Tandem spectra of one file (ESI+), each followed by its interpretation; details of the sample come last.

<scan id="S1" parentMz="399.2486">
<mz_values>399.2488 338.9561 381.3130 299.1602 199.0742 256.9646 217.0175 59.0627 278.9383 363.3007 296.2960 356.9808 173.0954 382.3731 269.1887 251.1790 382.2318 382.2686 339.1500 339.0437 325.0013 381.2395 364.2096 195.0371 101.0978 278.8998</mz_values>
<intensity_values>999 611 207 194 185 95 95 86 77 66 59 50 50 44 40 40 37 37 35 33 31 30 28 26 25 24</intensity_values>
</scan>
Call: Ion formula probably C18H40O7P+. The call may need more than this one scan. RT = 587 s

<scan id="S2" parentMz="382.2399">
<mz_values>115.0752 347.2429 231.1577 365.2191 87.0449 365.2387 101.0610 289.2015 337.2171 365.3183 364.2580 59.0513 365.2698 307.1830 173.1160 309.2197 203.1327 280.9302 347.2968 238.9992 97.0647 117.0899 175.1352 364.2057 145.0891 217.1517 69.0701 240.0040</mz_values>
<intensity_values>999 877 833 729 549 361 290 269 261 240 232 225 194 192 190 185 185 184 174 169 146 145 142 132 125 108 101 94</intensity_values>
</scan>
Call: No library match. Formula: undetermined. Neutral losses: CH3NO to 337.2171. Small ions: 87.0449 C4H7O2+, 69.0701 C5H9+. RT = 594 s

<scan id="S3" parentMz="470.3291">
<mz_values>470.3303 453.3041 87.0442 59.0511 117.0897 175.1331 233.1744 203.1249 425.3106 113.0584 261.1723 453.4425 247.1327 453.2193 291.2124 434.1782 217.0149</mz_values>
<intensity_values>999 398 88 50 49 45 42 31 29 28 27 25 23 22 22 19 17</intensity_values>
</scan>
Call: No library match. Formula: undetermined. Neutral losses: NH3 to 453.3041. Small ions: 87.0442 C4H7O2+. RT = 590 s

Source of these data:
Species: Homo sapiens
Study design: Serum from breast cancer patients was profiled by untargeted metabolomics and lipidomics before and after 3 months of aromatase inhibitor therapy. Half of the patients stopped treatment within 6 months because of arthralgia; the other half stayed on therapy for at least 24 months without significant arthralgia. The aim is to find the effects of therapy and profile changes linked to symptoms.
Sample metadata: material: lipid standards; run type: standard; method: positive mode
Study: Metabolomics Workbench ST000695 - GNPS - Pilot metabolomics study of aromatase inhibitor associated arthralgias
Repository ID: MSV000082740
